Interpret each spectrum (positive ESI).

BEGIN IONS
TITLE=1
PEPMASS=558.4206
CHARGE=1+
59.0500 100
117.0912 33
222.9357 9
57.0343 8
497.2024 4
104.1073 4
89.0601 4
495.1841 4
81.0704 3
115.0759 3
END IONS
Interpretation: [M+NH4]+ of C27H56O10; best candidate, uncertain: PPG (9), CC(O)COC(C)COC(C)COC(C)COC(C)COC(C)COC(C)COC(C)COC(C)CO. Likely class: Organooxygen compounds. Estimated probability 0.57. Retention time: 2628 s.
Fragment ions: 117.0912 C6H13O2+; 59.0500 C3H7O+; 57.0343 C3H5O+
Candidates for C27H56O10 [M+NH4]+, with the chance of each: 0.57 PPG (9), CC(O)COC(C)COC(C)COC(C)COC(C)COC(C)COC(C)COC(C)COC(C)CO; 0.43 something else

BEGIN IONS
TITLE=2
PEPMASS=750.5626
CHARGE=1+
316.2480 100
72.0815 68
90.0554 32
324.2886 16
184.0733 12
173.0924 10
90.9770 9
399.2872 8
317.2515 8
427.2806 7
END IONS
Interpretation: Fragments with one fitting formula: 173.0924 C7H13N2O3+, 90.0554 C3H8NO2+, 72.0815 C4H10N+. Retention time: 2628 s.

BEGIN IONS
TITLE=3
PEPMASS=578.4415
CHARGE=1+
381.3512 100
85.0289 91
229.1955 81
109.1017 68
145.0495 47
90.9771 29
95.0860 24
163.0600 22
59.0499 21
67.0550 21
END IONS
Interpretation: Ion C34H60NO6+, likely [M+NH4]+ of C34H56O6; structure open. Likely class: Steroids and steroid derivatives. Estimated probability 0.93. Retention time: 2629 s.
Fragment ions: 229.1955 C17H25+; 163.0600 C6H11O5+; 145.0495 C6H9O4+; 109.1017 C8H13+; 95.0860 C7H11+; 85.0289 C4H5O2+; 67.0550 C5H7+; 59.0499 C3H7O+

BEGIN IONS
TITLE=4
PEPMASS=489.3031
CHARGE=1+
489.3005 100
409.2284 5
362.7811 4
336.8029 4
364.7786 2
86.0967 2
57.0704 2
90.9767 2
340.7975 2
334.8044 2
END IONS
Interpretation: Fragments with one fitting formula: 86.0967 C5H12N+, 57.0704 C4H9+. Retention time: 2629 s.

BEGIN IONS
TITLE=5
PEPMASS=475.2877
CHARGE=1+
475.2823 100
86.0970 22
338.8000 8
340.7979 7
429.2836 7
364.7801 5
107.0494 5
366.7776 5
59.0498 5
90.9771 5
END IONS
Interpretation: Precursor loses CH2O2 to 429.2836. Fragments with one fitting formula: 107.0494 C7H7O+, 86.0970 C5H12N+, 59.0498 C3H7O+. Retention time: 2629 s.

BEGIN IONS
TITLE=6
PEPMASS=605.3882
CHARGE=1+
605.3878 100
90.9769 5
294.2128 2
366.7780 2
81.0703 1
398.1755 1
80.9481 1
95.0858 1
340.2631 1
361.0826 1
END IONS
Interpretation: Fragments with one fitting formula: 95.0858 C7H11+, 81.0703 C6H9+. Retention time: 2629 s.

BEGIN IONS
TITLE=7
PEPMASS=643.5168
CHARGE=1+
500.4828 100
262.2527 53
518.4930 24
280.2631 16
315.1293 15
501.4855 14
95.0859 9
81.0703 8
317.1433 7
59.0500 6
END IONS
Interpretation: [M+H]+ of C36H71N2O5P; a weak lead is CCCCCCCCCC=CCCC=CC(O)C(COP(=O)(O)CCN)NC(=O)CCCCCCCCCCCCCCC or something close to it. Likely class: Sphingolipids. Estimated probability 0.52. Retention time: 2630 s.
Fragment ions: 518.4930 C34H64NO2+; 500.4828 C34H62NO+; 262.2527 C18H32N+; 95.0859 C7H11+; 81.0703 C6H9+; 59.0500 C3H7O+
Candidates for C36H71N2O5P [M+H]+, with the chance of each: 0.38 CCCCCCCCCC=CCCC=CC(O)C(COP(=O)(O)CCN)NC(=O)CCCCCCCCCCCCCCC; 0.62 something else

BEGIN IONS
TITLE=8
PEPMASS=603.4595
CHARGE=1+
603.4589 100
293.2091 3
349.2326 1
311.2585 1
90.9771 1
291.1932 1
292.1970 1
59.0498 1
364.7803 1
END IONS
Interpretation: Ion C35H64NaO6+, likely [M+Na]+ of C35H64O6; structure open. Estimated probability 0.73. Retention time: 2631 s.
Fragment ions: 603.4589 precursor; 311.2585 C19H35O3+; 293.2091 C16H30NaO3+; 291.1932 C16H28NaO3+; 59.0498 C3H7O+

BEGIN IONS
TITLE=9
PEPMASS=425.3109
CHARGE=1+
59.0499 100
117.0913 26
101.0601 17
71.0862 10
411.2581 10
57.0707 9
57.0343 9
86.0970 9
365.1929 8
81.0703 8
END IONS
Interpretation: [M+H]+ of C21H44O8; probably PPG (7), CC(O)COC(C)COC(C)COC(C)COC(C)COC(C)COC(C)CO or a near isomer. Likely class: Organooxygen compounds. Estimated probability 0.87. Retention time: 2631 s.
Fragment ions: 117.0913 C6H13O2+; 101.0601 C5H9O2+; 81.0703 C6H9+; 71.0862 C5H11+; 59.0499 C3H7O+; 57.0707 C4H9+; 57.0343 C3H5O+
Candidates for C21H44O8 [M+H]+, with the chance of each: 0.25 PPG (7), CC(O)COC(C)COC(C)COC(C)COC(C)COC(C)COC(C)CO; 0.06 CC(O)COCC(C)OCC(C)OCC(C)OCC(C)OCC(C)OCC(C)O; 0.69 something else

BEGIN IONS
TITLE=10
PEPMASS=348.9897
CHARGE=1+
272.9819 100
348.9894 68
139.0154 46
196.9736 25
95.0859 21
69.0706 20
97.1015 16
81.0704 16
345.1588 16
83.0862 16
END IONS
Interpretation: [M+Na]+ of C9H18Cl3O4P; probably Tris(1-chloro-2-propyl)phosphate, CC(CCl)OP(=O)(OC(C)CCl)OC(C)CCl or a near isomer. Likely class: Organic phosphoric acids and derivatives. Estimated probability 0.76. Retention time: 2632 s.
Fragment ions: 348.9894 precursor; 272.9819 C6H13Cl2NaO4P+ loss of C3H5Cl; 97.1015 C7H13+; 95.0859 C7H11+; 83.0862 C6H11+; 81.0704 C6H9+; 69.0706 C5H9+
Candidates for C9H18Cl3O4P [M+Na]+, with the chance of each: 0.29 Tris(1-chloro-2-propyl)phosphate, CC(CCl)OP(=O)(OC(C)CCl)OC(C)CCl; 0.05 Tris(3-chloropropyl) phosphate, O=P(OCCCCl)(OCCCCl)OCCCCl; 0.04 bis(1-chloropropan-2-yl) 2-chloropropyl phosphate, CC(Cl)COP(=O)(OC(C)CCl)OC(C)CCl; 0.03 Tris(2-chloropropyl) phosphate, CC(Cl)COP(=O)(OCC(C)Cl)OCC(C)Cl; 0.59 something else

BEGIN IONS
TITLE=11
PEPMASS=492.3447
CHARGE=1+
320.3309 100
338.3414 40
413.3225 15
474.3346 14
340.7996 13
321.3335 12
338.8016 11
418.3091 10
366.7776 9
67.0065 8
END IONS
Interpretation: Probably LPE O-20:2, C25H50NO6P, as [M+H]+. Estimated probability 0.85. Retention time: 2632 s.
Fragment ions: 474.3346 C25H49NO5P+ loss of H2O; 418.3091 C22H45NO4P+ loss of C3H6O2; 338.3414 C22H44NO+; 320.3309 C22H42N+

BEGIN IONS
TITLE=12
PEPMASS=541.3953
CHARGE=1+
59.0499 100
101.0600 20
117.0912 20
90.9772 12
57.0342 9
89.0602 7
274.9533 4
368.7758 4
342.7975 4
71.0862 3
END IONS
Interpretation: [M+H]+ of C27H56O10; best candidate, uncertain: PPG (9), CC(O)COC(C)COC(C)COC(C)COC(C)COC(C)COC(C)COC(C)COC(C)CO. Likely class: Organooxygen compounds. Estimated probability 0.63. Retention time: 2633 s.
Fragment ions: 117.0912 C6H13O2+; 101.0600 C5H9O2+; 89.0602 C4H9O2+; 59.0499 C3H7O+; 57.0342 C3H5O+
Candidates for C27H56O10 [M+H]+, with the chance of each: 0.63 PPG (9), CC(O)COC(C)COC(C)COC(C)COC(C)COC(C)COC(C)COC(C)COC(C)CO; 0.37 something else

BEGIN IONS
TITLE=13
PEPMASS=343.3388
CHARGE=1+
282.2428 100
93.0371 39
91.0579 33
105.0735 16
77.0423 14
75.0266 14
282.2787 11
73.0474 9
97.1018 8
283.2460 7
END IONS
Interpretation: Fragments with one fitting formula: 97.1018 C7H13+. Retention time: 2633 s.

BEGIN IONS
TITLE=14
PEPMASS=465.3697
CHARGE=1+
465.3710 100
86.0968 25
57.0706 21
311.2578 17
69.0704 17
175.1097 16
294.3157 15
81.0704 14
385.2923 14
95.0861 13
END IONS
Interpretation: Formula candidates: C27H49N2O4+, score 0.17. Fragments with one fitting formula: 95.0861 C7H11+, 86.0968 C5H12N+, 81.0704 C6H9+, 69.0704 C5H9+, 57.0706 C4H9+. Retention time: 2634 s.

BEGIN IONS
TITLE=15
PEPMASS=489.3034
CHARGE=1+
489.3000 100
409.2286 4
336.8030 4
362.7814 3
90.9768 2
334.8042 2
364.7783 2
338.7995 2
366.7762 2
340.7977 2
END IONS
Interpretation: No annotation. Retention time: 2635 s.

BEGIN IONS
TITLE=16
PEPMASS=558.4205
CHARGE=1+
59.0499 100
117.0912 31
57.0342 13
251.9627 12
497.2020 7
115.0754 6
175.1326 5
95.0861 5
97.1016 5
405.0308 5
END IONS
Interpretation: [M+NH4]+ of C27H56O10; best candidate, uncertain: PPG (9), CC(O)COC(C)COC(C)COC(C)COC(C)COC(C)COC(C)COC(C)COC(C)CO. Likely class: Organooxygen compounds. Estimated probability 0.56. Retention time: 2635 s.
Fragment ions: 175.1326 C9H19O3+; 117.0912 C6H13O2+; 115.0754 C6H11O2+; 97.1016 C7H13+; 95.0861 C7H11+; 59.0499 C3H7O+; 57.0342 C3H5O+
Candidates for C27H56O10 [M+NH4]+, with the chance of each: 0.56 PPG (9), CC(O)COC(C)COC(C)COC(C)COC(C)COC(C)COC(C)COC(C)COC(C)CO; 0.44 something else

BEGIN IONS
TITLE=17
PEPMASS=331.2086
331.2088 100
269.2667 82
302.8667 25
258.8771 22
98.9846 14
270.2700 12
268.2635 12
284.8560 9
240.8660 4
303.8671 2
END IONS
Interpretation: The ion is C15H32NaO6+. Another ion of the same compound would help confirm this. Some main peaks are unassigned, so the spectrum may be mixed. Retention time: 2636 s.

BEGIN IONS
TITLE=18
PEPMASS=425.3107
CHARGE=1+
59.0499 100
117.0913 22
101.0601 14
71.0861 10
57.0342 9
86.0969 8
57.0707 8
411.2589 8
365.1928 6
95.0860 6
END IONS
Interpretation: [M+H]+ of C21H44O8; probably PPG (7), CC(O)COC(C)COC(C)COC(C)COC(C)COC(C)COC(C)CO or a near isomer. Likely class: Organooxygen compounds. Estimated probability 0.88. Retention time: 2637 s.
Fragment ions: 117.0913 C6H13O2+; 101.0601 C5H9O2+; 95.0860 C7H11+; 71.0861 C5H11+; 59.0499 C3H7O+; 57.0707 C4H9+; 57.0342 C3H5O+
Candidates for C21H44O8 [M+H]+, with the chance of each: 0.26 PPG (7), CC(O)COC(C)COC(C)COC(C)COC(C)COC(C)COC(C)CO; 0.06 CC(O)COCC(C)OCC(C)OCC(C)OCC(C)OCC(C)OCC(C)O; 0.68 something else

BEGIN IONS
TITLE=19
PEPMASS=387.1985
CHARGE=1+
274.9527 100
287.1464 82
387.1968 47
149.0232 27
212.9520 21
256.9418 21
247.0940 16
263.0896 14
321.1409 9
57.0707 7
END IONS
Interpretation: No annotation. Retention time: 2637 s.

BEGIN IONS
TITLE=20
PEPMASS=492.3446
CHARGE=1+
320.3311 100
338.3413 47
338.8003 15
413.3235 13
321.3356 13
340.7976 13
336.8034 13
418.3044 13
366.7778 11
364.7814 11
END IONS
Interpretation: Probably LPE O-20:2, C25H50NO6P, as [M+H]+. Retention time: 2638 s.

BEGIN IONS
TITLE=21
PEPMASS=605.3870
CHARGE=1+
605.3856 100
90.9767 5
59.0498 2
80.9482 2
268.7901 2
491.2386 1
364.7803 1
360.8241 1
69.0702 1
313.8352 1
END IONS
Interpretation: Fragments with one fitting formula: 69.0702 C5H9+, 59.0498 C3H7O+. Retention time: 2638 s.

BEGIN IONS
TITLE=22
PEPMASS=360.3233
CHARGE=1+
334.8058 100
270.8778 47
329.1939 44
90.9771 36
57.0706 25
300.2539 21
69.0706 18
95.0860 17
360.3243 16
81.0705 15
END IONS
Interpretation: The ion is C22H43NNaO+. Another ion of the same compound would help confirm this. Retention time: 2638 s.

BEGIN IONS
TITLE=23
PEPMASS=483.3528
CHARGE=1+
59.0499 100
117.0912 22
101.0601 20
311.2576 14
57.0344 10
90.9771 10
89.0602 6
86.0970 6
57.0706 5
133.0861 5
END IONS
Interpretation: [M+H]+ of C24H50O9; probably PPG (8), CC(O)COC(C)COC(C)COC(C)COC(C)COC(C)COC(C)COC(C)CO or a near isomer. Estimated probability 0.81. Retention time: 2638 s.
Fragment ions: 133.0861 C6H13O3+; 117.0912 C6H13O2+; 101.0601 C5H9O2+; 89.0602 C4H9O2+; 59.0499 C3H7O+; 57.0706 C4H9+; 57.0344 C3H5O+
Candidates for C24H50O9 [M+H]+, with the chance of each: 0.23 PPG (8), CC(O)COC(C)COC(C)COC(C)COC(C)COC(C)COC(C)COC(C)CO; 0.13 CC(O)COC(C)COC(C)COC(C)COCC(C)OCC(C)OCC(C)OCC(C)O; 0.64 something else

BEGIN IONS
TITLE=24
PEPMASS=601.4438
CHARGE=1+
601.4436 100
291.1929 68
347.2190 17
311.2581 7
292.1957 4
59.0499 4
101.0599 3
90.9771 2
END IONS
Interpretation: Ion formula probably C35H62NaO6+. Retention time: 2639 s.
Fragment ions: 601.4436 precursor; 347.2190 C19H32NaO4+; 311.2581 C19H35O3+; 291.1929 C16H28NaO3+; 101.0599 C5H9O2+; 59.0499 C3H7O+

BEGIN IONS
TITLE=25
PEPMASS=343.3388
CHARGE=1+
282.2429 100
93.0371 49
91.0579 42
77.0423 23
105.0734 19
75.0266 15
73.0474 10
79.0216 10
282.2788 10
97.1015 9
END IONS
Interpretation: Fragments with one fitting formula: 97.1015 C7H13+. Retention time: 2639 s.

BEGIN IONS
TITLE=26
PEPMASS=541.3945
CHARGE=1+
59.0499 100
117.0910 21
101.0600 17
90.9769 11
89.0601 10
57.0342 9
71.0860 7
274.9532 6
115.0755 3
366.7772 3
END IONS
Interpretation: [M+H]+ of C27H56O10; best candidate, uncertain: PPG (9), CC(O)COC(C)COC(C)COC(C)COC(C)COC(C)COC(C)COC(C)COC(C)CO. Likely class: Organooxygen compounds. Estimated probability 0.62. Retention time: 2639 s.
Fragment ions: 117.0910 C6H13O2+; 101.0600 C5H9O2+; 89.0601 C4H9O2+; 71.0860 C5H11+; 59.0499 C3H7O+; 57.0342 C3H5O+
Candidates for C27H56O10 [M+H]+, with the chance of each: 0.62 PPG (9), CC(O)COC(C)COC(C)COC(C)COC(C)COC(C)COC(C)COC(C)COC(C)CO; 0.38 something else

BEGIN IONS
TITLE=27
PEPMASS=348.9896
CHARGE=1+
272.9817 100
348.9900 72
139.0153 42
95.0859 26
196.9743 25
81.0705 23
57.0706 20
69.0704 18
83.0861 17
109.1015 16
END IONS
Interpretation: The ion is C9H18Cl3NaO4P+. Likely class: Organic phosphoric acids and derivatives. Estimated probability 0.96. Retention time: 2640 s.
Fragment ions: 348.9900 precursor; 109.1015 C8H13+; 95.0859 C7H11+; 83.0861 C6H11+; 81.0705 C6H9+; 69.0704 C5H9+; 57.0706 C4H9+

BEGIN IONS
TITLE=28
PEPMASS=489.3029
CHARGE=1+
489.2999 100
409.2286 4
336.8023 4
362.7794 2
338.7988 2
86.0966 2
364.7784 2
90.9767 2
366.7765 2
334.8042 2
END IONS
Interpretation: Fragments with one fitting formula: 86.0966 C5H12N+. Retention time: 2640 s.

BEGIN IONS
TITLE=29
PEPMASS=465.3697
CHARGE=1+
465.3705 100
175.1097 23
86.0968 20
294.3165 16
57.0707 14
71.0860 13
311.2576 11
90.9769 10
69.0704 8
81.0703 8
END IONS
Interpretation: Fragments with one fitting formula: 86.0968 C5H12N+, 81.0703 C6H9+, 71.0860 C5H11+, 69.0704 C5H9+. Retention time: 2640 s.

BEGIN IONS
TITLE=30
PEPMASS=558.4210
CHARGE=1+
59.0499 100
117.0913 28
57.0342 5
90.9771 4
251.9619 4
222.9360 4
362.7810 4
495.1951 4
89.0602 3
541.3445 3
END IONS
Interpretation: [M+NH4]+ of C27H56O10; best candidate, uncertain: PPG (9), CC(O)COC(C)COC(C)COC(C)COC(C)COC(C)COC(C)COC(C)COC(C)CO. Likely class: Organooxygen compounds. Estimated probability 0.57. Retention time: 2641 s.
Fragment ions: 117.0913 C6H13O2+; 59.0499 C3H7O+; 57.0342 C3H5O+
Candidates for C27H56O10 [M+NH4]+, with the chance of each: 0.57 PPG (9), CC(O)COC(C)COC(C)COC(C)COC(C)COC(C)COC(C)COC(C)COC(C)CO; 0.43 something else

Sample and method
Species: Bathymodiolus azoricus
Acquired on: Q Exactive
Preparation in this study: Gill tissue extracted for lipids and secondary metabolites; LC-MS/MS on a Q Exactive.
Sample: material: gill tissue
Project: Bathymodiolus comp
Repository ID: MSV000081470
